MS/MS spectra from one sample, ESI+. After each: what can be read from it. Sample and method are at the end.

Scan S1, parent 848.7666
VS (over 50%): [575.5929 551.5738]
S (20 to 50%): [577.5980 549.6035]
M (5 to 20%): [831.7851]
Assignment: Ion formula C53H102NO6+; adduct and structure open. A better scan would help confirm this. Eluted at 1679 s.

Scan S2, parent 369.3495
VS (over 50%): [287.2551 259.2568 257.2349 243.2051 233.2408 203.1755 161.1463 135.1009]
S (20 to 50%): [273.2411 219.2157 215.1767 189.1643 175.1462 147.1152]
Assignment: Ion formula probably C27H45+. A better scan would help confirm this. Some main peaks are unassigned, so the spectrum may be mixed. Eluted at 1676 s.

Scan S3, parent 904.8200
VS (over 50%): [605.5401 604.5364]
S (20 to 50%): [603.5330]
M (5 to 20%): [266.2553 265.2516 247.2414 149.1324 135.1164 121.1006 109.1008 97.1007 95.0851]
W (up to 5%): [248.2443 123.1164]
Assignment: Ion formula probably C57H108NO6+. What was isolated is the M+2 isotope of that ion. Eluted at 1693 s.

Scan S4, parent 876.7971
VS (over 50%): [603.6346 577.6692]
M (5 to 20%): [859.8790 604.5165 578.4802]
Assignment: Ion formula C55H106NO6+; adduct and structure open. A better scan would help confirm this. Eluted at 1689 s.

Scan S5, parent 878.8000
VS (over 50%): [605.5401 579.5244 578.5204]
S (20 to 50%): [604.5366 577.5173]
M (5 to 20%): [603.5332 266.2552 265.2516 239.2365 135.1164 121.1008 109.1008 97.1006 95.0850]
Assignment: By mass alone: 135.1164 C10H15+, 121.1008 C9H13+, 109.1008 C8H13+, 97.1006 C7H13+, 95.0850 C7H11+. Formula: undetermined. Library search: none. Eluted at 1690 s.

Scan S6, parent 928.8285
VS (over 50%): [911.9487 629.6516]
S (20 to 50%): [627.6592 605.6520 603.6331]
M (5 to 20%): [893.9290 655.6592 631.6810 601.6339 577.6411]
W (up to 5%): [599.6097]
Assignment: Ion formula probably C59H110NO6+. A better scan would help confirm this. Eluted at 1706 s.

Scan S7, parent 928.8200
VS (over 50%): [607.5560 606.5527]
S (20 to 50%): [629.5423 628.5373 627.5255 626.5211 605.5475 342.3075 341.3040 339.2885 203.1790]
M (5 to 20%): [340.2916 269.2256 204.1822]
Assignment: Ion formula C59H108NO6+; adduct and structure open. What was isolated is the M+2 isotope of that ion. Eluted at 1689 s.

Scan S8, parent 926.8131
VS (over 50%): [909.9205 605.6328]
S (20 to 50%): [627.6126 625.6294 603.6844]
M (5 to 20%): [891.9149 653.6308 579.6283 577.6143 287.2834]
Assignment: Ion formula probably C59H108NO6+. Eluted at 1687 s.

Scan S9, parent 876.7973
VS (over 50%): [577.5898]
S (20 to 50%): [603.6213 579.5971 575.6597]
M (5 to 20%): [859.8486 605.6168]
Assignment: Ion formula probably C55H106NO6+. Eluted at 1707 s.

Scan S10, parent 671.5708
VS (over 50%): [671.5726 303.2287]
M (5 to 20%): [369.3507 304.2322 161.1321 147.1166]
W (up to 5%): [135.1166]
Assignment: A weak lead: CE 18:2, C45H76O2, [M+Na]+. (p = 0.57). Eluted at 1713 s.
Peak assignments: 135.1166: C10H15+; 147.1166: C11H15+; 161.1321: C12H17+; 303.2287: C18H32NaO2+; 369.3507: C27H45+; 671.5726: precursor

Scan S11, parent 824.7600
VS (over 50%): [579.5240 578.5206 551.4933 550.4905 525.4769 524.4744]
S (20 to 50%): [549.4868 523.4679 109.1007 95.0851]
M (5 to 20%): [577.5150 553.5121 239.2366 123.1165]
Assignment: Ion formula probably C51H100NO6+. What was isolated is the M+2 isotope of that ion. Eluted at 1664 s.

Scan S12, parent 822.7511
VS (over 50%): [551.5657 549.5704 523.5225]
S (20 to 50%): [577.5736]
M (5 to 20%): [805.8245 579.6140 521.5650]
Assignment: Ion formula C51H100NO6+; adduct and structure open. A better scan would help confirm this. Eluted at 1672 s.

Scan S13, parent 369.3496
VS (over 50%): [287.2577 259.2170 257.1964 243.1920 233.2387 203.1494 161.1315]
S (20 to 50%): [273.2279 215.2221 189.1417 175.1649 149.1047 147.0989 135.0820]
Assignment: Ion formula C27H45+; adduct and structure open. A better scan would help confirm this. Some main peaks are unassigned, so the spectrum may be mixed. Eluted at 1703 s.

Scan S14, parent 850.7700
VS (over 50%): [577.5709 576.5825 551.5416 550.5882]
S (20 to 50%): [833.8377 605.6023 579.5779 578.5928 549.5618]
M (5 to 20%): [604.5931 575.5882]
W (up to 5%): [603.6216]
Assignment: Ion formula probably C53H102NO6+. What was isolated is the M+2 isotope of that ion. Eluted at 1662 s.

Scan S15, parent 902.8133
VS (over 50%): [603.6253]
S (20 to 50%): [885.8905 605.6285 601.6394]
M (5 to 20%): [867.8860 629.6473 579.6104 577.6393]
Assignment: Ion formula probably C57H108NO6+. Eluted at 1708 s.

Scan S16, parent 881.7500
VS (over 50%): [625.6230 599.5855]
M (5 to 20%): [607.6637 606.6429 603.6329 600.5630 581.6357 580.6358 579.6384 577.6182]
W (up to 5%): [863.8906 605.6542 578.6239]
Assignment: Ion formula C55H102NaO6+; adduct and structure open. A better scan would help confirm this. Eluted at 1694 s.

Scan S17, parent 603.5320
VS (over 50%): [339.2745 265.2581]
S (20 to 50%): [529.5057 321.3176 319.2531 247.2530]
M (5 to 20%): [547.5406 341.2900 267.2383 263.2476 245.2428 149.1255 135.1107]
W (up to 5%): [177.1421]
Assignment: Ion formula probably C39H71O4+. A better scan would help confirm this. Eluted at 1702 s.

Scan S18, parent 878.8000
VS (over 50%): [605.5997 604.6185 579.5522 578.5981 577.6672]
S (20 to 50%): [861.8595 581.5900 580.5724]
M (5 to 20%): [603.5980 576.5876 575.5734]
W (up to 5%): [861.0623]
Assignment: Ion formula probably C55H106NO6+. What was isolated is the M+2 isotope of that ion. Eluted at 1701 s.

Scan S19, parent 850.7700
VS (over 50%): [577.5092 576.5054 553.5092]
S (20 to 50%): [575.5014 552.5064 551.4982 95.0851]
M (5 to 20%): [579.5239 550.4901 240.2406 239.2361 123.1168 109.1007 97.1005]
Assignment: Ion formula probably C53H102NO6+. What was isolated is the M+2 isotope of that ion. Eluted at 1671 s.

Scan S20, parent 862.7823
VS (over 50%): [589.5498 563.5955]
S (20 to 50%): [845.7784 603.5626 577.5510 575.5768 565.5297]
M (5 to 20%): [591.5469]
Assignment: Ion formula probably C54H104NO6+. A better scan would help confirm this. Eluted at 1674 s.

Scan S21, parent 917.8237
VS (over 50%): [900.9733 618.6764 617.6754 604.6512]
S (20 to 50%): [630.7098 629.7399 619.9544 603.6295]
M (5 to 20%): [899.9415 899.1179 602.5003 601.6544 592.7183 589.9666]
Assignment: Ion formula probably C57H109N2O6+. Another ion of the same compound would help confirm this. Eluted at 1702 s.

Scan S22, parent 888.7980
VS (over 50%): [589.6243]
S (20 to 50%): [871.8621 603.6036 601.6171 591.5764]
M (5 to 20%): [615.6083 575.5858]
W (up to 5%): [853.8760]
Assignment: Ion formula probably C56H106NO6+. Eluted at 1678 s.
Peak assignments: 589.6243: C41H81O+; 603.6036: C41H79O2+; 615.6083: C42H79O2+

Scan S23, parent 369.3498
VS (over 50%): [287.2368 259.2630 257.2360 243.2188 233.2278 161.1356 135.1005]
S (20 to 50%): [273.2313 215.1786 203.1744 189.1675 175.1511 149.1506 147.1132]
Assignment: Ion formula probably C27H45+. A better scan would help confirm this. Some main peaks are unassigned, so the spectrum may be mixed. Eluted at 1684 s.

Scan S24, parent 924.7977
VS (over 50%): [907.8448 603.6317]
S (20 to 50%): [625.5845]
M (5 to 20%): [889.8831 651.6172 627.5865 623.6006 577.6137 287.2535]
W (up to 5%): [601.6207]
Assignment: Ion formula probably C59H106NO6+. Class: Glycerolipids. (p = 0.80). Eluted at 1664 s.
Peak assignments: 623.6006: C43H77NO+•

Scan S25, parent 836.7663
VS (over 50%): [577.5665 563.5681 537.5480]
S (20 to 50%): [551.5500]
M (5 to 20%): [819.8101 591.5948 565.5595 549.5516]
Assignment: Ion formula probably C52H102NO6+. A better scan would help confirm this. Eluted at 1680 s.

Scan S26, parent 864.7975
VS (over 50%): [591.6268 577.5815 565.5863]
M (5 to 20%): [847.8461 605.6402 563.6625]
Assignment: Ion formula C54H106NO6+; adduct and structure open. A better scan would help confirm this. Eluted at 1704 s.

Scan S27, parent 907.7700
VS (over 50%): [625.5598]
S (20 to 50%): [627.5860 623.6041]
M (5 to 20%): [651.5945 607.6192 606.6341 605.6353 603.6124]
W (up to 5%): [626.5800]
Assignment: Ion formula C57H104NaO6+; adduct and structure open. A better scan would help confirm this. Eluted at 1700 s.

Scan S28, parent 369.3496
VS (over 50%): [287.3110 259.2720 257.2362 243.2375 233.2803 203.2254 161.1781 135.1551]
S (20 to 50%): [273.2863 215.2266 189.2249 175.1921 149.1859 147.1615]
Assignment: Ion formula C27H45+; adduct and structure open. A better scan would help confirm this. Some main peaks are unassigned, so the spectrum may be mixed. Eluted at 1712 s.

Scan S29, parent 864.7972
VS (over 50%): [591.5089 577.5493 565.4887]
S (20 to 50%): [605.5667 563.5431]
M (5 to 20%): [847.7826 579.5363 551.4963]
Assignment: Ion formula probably C54H106NO6+. Some main peaks are unassigned, so the spectrum may be mixed. Eluted at 1713 s.

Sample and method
Species: Homo sapiens
Acquired on: LTQ Velos ETD
Method: LC-MS/MS lipidomics, positive mode
Material: blood plasma
Data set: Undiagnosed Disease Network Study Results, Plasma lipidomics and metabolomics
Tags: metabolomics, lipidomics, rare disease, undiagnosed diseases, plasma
